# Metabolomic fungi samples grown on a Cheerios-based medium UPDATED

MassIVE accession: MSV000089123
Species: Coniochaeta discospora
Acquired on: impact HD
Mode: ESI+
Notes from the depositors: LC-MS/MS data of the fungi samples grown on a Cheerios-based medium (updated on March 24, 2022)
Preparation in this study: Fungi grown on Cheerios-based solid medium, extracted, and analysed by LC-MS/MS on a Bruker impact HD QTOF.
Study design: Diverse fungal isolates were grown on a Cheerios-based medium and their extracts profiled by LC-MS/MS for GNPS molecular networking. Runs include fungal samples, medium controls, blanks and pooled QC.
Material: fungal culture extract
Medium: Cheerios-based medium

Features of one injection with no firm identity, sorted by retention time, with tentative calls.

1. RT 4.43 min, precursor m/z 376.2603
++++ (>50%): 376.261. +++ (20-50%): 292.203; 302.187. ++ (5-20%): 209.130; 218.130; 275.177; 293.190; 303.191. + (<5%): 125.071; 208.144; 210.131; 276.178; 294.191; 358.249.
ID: Likely CC(C)(C)C(=O)Nc1cc(NC(=O)C(C)(C)C)cc(NC(=O)C(C)(C)C)c1 (C21H33N3O3, [M+H]+). Confidence 0.71.
Assigned peaks: m/z 125.071 C6H9N2O+; m/z 208.144 C11H18N3O+; m/z 209.130 C11H17N2O2+; m/z 218.130 C12H16N3O+; m/z 275.177 C16H23N2O2+ from *c1cc(NC(=O)C(C)(C)C)cc(NC(=O)C(C)(C)C)c1; m/z 292.203 C16H26N3O2+ from *Nc1cc(NC(=O)C(C)(C)C)cc(NC(=O)C(C)(C)C)c1; m/z 302.187 C17H24N3O2+ (C4H10O lost); m/z 358.249 C21H32N3O2+ (H2O lost); m/z 376.261 C21H34N3O3+ (precursor)
Candidates for C21H33N3O3 [M+H]+, with the chance of each: CC(C)(C)C(=O)Nc1cc(NC(=O)C(C)(C)C)cc(NC(=O)C(C)(C)C)c1 (0.71); none of these (0.29)

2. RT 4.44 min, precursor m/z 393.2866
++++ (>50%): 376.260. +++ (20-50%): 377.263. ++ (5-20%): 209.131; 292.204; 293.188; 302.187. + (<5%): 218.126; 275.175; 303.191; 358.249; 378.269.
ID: Tentatively CC(C)(C)C(=O)Nc1cc(NC(=O)C(C)(C)C)cc(NC(=O)C(C)(C)C)c1 (C21H33N3O3, [M+NH4]+). Confidence 0.67.
Assigned peaks: m/z 292.204 C16H26N3O2+; m/z 293.188 C16H25N2O3+; m/z 302.187 C19H26O3+•; m/z 376.260 C21H34N3O3+ (NH3 lost)
Candidates for C21H33N3O3 [M+NH4]+, with the chance of each: CC(C)(C)C(=O)Nc1cc(NC(=O)C(C)(C)C)cc(NC(=O)C(C)(C)C)c1 (0.67); N-[3,5-bis(2-methylbutanoylamino)phenyl]-2-methylbutanamide, CCC(C)C(=O)Nc1cc(NC(=O)C(C)CC)cc(NC(=O)C(C)CC)c1 (0.05); none of these (0.28)

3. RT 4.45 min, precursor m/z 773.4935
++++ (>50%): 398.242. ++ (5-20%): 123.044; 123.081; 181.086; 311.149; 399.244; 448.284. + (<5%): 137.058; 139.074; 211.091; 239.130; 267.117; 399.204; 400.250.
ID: Tentatively CC(C)(C)C(=O)Nc1cc(NC(=O)C(C)(C)C)cc(NC(=O)C(C)(C)C)c1 (C21H33N3O3, [2M+Na]+). This ion alone may not settle the call. Confidence 0.59.
Assigned peaks: m/z 181.086 C10H13O3+

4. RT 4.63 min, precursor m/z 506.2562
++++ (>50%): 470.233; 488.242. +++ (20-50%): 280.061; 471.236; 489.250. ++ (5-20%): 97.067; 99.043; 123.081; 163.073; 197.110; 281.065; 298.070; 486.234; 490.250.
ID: No annotation.

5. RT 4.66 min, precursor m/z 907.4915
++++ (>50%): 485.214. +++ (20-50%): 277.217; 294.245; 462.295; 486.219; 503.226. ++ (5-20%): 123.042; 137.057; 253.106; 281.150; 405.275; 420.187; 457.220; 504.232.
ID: Likely formula C46H66N8O11 ([M+H]+, ion C46H67N8O11+). Confidence 0.74.
Assigned peaks: m/z 277.217 C18H29O2+; m/z 294.245 C18H32NO2+
Candidates for C46H66N8O11 [M+H]+, with the chance of each: Aselacin C, CCCCCC=CC=CC(=O)CCCCCCCC(=O)NC(CCC(N)=O)C(=O)NC1C(=O)NCCC(=O)NC(Cc2c[nH]c3ccccc23)C(=O)NC(CO)C(=O)NCC(=O)OC1C (0.40); CCCCCC=CC=CC(=O)CCCCCCCC(=O)NC(CCC(N)=O)C(=O)NC1C(=O)NCC(O)C(=O)NC(Cc2c[nH]c3ccccc23)C(=O)NC(C)C(=O)NCC(=O)OC1C (in silico) (0.03); none of these (0.57)

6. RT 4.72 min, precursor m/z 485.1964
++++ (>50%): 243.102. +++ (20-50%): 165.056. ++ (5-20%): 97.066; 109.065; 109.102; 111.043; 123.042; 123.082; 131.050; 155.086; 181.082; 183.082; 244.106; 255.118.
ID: The ion at 243.102 would be the monomer if this is a proton-bound dimer. Fragments with one fitting formula: 155.086 C12H11+, 109.102 C8H13+, 97.066 C6H9O+.

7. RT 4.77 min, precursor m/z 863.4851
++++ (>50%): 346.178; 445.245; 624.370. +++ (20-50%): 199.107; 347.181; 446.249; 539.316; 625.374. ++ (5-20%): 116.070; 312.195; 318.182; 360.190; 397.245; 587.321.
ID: Fragments with one fitting formula: 116.070 C5H10NO2+.

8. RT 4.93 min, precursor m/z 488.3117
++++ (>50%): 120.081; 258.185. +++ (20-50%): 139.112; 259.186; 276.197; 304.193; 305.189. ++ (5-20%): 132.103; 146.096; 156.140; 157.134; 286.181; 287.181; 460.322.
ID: Tentatively Beauveriolide III, CCCCC(C)C1CC(O)=NC(Cc2ccccc2)C(O)=NC(C)C(O)=NC(C(C)CC)C(=O)O1 or a related isomer (C27H41N3O5, [M+H]+). Confidence 0.51.
Assigned peaks: m/z 120.081 C8H10N+; m/z 132.103 C6H14NO2+; m/z 139.112 C9H15O+; m/z 146.096 C10H12N+; m/z 157.134 C8H17N2O+; m/z 258.185 C17H24NO+; m/z 276.197 C17H26NO2+; m/z 286.181 C18H24NO2+; m/z 304.193 C18H26NO3+
Candidates for C27H41N3O5 [M+H]+, with the chance of each: Beauveriolide III, CCCCC(C)C1CC(O)=NC(Cc2ccccc2)C(O)=NC(C)C(O)=NC(C(C)CC)C(=O)O1 (0.23); Beauverolide I, CCCCC(C)C1CC(=O)NC(Cc2ccccc2)C(=O)NC(C)C(=O)NC(CC(C)C)C(=O)O1 (0.13); none of these (0.64)

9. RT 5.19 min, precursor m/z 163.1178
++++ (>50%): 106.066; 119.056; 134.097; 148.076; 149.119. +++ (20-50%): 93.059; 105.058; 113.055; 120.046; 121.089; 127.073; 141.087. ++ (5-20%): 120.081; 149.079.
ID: Unknown.

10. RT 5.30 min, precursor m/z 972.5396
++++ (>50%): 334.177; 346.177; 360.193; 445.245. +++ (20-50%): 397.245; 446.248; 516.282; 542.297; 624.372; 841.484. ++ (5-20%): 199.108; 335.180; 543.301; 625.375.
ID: Unassigned.

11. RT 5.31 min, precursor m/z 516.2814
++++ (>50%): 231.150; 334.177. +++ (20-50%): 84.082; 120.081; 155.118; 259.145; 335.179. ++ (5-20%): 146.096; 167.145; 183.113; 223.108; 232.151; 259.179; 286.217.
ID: Likely formula C26H37N5O6 ([M+H]+, ion C26H38N5O6+). Confidence 0.88.
Assigned peaks: m/z 84.082 C5H10N+; m/z 120.081 C8H10N+; m/z 146.096 C10H12N+; m/z 155.118 C8H15N2O+; m/z 183.113 C9H15N2O2+; m/z 223.108 C11H15N2O3+; m/z 231.150 C14H19N2O+; m/z 259.145 C15H19N2O2+; m/z 286.217 C19H28NO+; m/z 334.177 C17H24N3O4+

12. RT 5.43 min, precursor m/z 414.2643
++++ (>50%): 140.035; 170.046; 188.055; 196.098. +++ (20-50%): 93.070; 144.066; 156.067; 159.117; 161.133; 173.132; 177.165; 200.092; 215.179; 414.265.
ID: Likely formula C25H35NO4 ([M+H]+, ion C25H36NO4+). Confidence 0.99.
Assigned peaks: m/z 93.070 C7H9+; m/z 140.035 C6H6NO3+; m/z 144.066 C6H10NO3+; m/z 156.067 C7H10NO3+; m/z 159.117 C12H15+; m/z 161.133 C12H17+; m/z 170.046 C7H8NO4+; m/z 173.132 C13H17+; m/z 177.165 C13H21+; m/z 196.098 C10H14NO3+; m/z 200.092 C9H14NO4+; m/z 215.179 C16H23+; m/z 414.265 C25H36NO4+ (precursor)
Candidates for C25H35NO4 [M+H]+, with the chance of each: Phomasetin, CC=CC=CC1C(C)=CC2CC(C)CCC2C1(C)C(O)=C1C(=O)C(CO)N(C)C1=O (0.48); Coniosetin, CC=CC=CC1C(C)=CC2CC(C)CCC2C1(C)C(O)=C1C(=O)C(C(C)O)N=C1O (0.16); none of these (0.36)

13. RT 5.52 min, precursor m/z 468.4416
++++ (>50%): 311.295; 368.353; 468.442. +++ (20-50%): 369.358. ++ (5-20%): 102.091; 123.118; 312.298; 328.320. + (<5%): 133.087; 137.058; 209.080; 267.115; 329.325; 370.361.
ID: Tentatively CCCCCCCCCCCCCCCCCC(=O)OCCN1C(C)(C)CC(O)CC1(C)C or a related isomer (C29H57NO3, [M+H]+). Confidence 0.61.
Assigned peaks: m/z 102.091 C5H12NO+; m/z 123.118 C9H15+; m/z 311.295 C20H39O2+; m/z 328.320 C20H42NO2+; m/z 368.353 C23H46NO2+; m/z 468.442 C29H58NO3+ (precursor)
Candidates for C29H57NO3 [M+H]+, with the chance of each: CCCCCCCCCCCCCCCCCC(=O)OCCN1C(C)(C)CC(O)CC1(C)C (0.61); none of these (0.39)

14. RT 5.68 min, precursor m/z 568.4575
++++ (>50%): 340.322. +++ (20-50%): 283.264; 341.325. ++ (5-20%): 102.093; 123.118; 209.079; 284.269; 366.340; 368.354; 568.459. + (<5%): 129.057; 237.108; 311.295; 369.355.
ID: Likely formula C33H61NO6 ([M+H]+, ion C33H62NO6+). This scan alone may not settle the call. Confidence 0.79.
Assigned peaks: m/z 102.093 C5H12NO+; m/z 123.118 C9H15+; m/z 283.264 C18H35O2+; m/z 311.295 C20H39O2+; m/z 340.322 C21H42NO2+; m/z 366.340 C23H44NO2+; m/z 368.354 C23H46NO2+; m/z 568.459 C33H62NO6+ (precursor)
Candidates for C33H61NO6 [M+H]+, with the chance of each: CCCCCCCCCCCCCCCCCC(=O)OCCN1C(C)(C)CC(OC(=O)CCC(=O)O)CC1(C)C (in silico) (0.15); none of these (0.85)

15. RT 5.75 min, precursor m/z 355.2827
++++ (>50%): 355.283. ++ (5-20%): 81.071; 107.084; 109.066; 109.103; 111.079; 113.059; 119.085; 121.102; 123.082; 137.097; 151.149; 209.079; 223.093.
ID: Ion formula probably C21H39O4+. This scan alone may not settle the call. Confidence 0.81.
Assigned peaks: m/z 81.071 C6H9+; m/z 109.066 C7H9O+; m/z 109.103 C8H13+; m/z 119.085 C9H11+; m/z 121.102 C9H13+; m/z 137.097 C9H13O+; m/z 151.149 C11H19+; m/z 355.283 C21H39O4+ (precursor)

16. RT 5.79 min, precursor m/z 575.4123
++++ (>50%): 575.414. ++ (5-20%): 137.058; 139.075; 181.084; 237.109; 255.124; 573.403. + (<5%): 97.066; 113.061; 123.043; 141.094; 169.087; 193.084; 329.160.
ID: Fragments with one fitting formula: 113.061 C6H9O2+, 97.066 C6H9O+.

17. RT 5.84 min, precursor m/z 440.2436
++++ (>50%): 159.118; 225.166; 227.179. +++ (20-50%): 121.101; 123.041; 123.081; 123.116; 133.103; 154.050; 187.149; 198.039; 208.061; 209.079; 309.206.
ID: Ion formula probably C26H34NO5+. Confidence 0.78.
Assigned peaks: m/z 121.101 C9H13+; m/z 123.116 C9H15+; m/z 154.050 C7H8NO3+; m/z 159.118 C12H15+; m/z 187.149 C14H19+; m/z 198.039 C8H8NO5+; m/z 208.061 C10H10NO4+; m/z 225.166 C17H21+; m/z 227.179 C17H23+; m/z 309.206 C18H29O4+

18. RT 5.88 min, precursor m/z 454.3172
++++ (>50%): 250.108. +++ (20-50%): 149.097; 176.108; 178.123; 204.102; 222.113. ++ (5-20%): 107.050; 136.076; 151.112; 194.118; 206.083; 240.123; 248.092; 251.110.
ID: Ion formula probably C25H44NO6+. This ion alone may not settle the call. Confidence 0.74.
Assigned peaks: m/z 107.050 C7H7O+; m/z 136.076 C8H10NO+; m/z 149.097 C10H13O+; m/z 151.112 C10H15O+; m/z 176.108 C11H14NO+; m/z 178.123 C11H16NO+; m/z 194.118 C11H16NO2+; m/z 204.102 C12H14NO2+; m/z 206.083 C11H12NO3+; m/z 222.113 C12H16NO3+; m/z 240.123 C12H18NO4+; m/z 248.092 C13H14NO4+

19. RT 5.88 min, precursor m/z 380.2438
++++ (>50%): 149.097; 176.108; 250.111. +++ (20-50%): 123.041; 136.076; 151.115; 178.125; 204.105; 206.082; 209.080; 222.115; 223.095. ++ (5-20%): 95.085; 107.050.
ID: Likely formula C21H33NO5 ([M+H]+, ion C21H34NO5+). Confidence 0.79.
Assigned peaks: m/z 95.085 C7H11+; m/z 107.050 C7H7O+; m/z 136.076 C8H10NO+; m/z 149.097 C10H13O+; m/z 176.108 C11H14NO+; m/z 206.082 C11H12NO3+; m/z 223.095 C12H15O4+

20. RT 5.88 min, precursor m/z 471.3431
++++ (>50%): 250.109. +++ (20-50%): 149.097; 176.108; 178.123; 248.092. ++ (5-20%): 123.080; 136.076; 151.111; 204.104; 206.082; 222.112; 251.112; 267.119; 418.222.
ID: Ion formula probably C25H47N2O6+. This ion alone may not settle the call. Confidence 0.60.
Assigned peaks: m/z 136.076 C8H10NO+; m/z 149.097 C10H13O+; m/z 176.108 C11H14NO+; m/z 178.123 C11H16NO+; m/z 204.104 C12H14NO2+; m/z 206.082 C11H12NO3+; m/z 222.112 C12H16NO3+; m/z 248.092 C13H14NO4+; m/z 250.109 C13H16NO4+

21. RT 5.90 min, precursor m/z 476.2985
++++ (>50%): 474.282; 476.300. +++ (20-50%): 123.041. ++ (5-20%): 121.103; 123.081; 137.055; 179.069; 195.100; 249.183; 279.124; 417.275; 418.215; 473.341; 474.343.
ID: Ion formula probably C25H43NNaO6+. This scan alone may not settle the call.

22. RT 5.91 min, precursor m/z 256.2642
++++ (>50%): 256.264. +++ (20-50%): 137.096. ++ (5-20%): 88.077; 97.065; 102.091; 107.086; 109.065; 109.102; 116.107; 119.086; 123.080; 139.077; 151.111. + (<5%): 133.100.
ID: Ion formula C16H34NO+; adduct and structure open.

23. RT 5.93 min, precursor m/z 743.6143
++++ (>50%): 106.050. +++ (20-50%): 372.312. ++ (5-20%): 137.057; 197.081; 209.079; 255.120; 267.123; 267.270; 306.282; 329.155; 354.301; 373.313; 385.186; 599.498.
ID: Likely formula C21H41NO4 ([2M+H]+, ion C42H83N2O8+). This ion alone may not settle the call. Confidence 0.82.
Assigned peaks: m/z 106.050 C3H8NO3+; m/z 197.081 C10H13O4+; m/z 255.120 C8H19N2O7+; m/z 267.123 C14H19O5+; m/z 267.270 C18H35O+; m/z 306.282 C20H36NO+; m/z 354.301 C21H40NO3+; m/z 372.312 C21H42NO4+; m/z 385.186 C19H29O8+; m/z 599.498 C34H67N2O6+

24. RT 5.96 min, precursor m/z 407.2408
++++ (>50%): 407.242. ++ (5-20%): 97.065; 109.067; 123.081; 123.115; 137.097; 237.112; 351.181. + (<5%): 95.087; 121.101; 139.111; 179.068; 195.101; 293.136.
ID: Ion formula probably C21H36NaO6+. This scan alone may not settle the call. Confidence 0.76.
Assigned peaks: m/z 97.065 C6H9O+; m/z 121.101 C9H13+; m/z 137.097 C9H13O+; m/z 139.111 C9H15O+; m/z 179.068 C8H12NaO3+; m/z 293.136 C14H22NaO5+; m/z 351.181 C17H28NaO6+ (C4H8 lost); m/z 407.242 C21H36NaO6+ (precursor)
Candidates for C21H36O6 [M+Na]+, with the chance of each: trimethyl 1,3,5-tripropylcyclohexane-1,3,5-tricarboxylate, CCCC1(C(=O)OC)CC(CCC)(C(=O)OC)CC(CCC)(C(=O)OC)C1 (0.23); none of these (0.77)

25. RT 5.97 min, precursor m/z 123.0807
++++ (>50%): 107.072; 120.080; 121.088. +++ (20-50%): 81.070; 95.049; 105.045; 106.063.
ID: Precursor loses C2H4 to 95.049, C2H2O to 81.070. Fragments with one fitting formula: 81.070 C6H9+.

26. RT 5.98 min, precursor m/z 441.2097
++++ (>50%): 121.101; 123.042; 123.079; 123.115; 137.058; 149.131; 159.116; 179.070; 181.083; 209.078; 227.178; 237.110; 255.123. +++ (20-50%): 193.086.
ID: Ion formula probably C22H33O9+. This scan alone may not settle the call.

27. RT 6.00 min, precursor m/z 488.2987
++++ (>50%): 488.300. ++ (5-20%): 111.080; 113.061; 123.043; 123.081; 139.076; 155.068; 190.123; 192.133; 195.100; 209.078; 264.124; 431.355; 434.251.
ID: Ion formula probably C26H43NNaO6+. This scan alone may not settle the call. Confidence 0.78.
Assigned peaks: m/z 111.080 C7H11O+; m/z 113.061 C6H9O2+; m/z 139.076 C8H11O2+; m/z 155.068 C6H12NaO3+; m/z 190.123 C12H16NO+; m/z 195.100 C9H16NaO3+; m/z 264.124 C14H18NO4+; m/z 434.251 C22H37NNaO6+ (C4H6 lost); m/z 488.300 C26H43NNaO6+ (precursor)

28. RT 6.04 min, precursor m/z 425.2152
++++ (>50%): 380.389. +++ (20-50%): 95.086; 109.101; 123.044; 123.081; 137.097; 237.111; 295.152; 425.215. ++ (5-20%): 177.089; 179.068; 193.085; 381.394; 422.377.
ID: Ion formula probably C20H34NaO8+. This scan alone may not settle the call. Confidence 0.69.
Assigned peaks: m/z 95.086 C7H11+; m/z 109.101 C8H13+; m/z 137.097 C9H13O+; m/z 177.089 C9H14NaO2+; m/z 179.068 C8H12NaO3+; m/z 295.152 C14H24NaO5+; m/z 425.215 C20H34NaO8+ (precursor)

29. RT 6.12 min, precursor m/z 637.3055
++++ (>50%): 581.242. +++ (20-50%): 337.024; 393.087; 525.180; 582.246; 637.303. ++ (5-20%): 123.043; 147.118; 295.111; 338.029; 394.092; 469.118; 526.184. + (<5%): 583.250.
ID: Ion formula probably C33H51O8P2+. Confidence 0.58.
Assigned peaks: m/z 147.118 C11H15+; m/z 337.024 C11H15O8P2+; m/z 393.087 C15H23O8P2+; m/z 469.118 C21H27O8P2+; m/z 525.180 C25H35O8P2+; m/z 581.242 C29H43O8P2+ (C4H8 lost); m/z 637.303 C33H51O8P2+ (precursor)
Candidates for C33H50O8P2 [M+H]+, with the chance of each: CC(C)(C)c1ccc(OP2(=O)OCC3(CO2)COP(=O)(Oc2ccc(C(C)(C)C)cc2C(C)(C)C)OC3)c(C(C)(C)C)c1 (0.47); none of these (0.53)
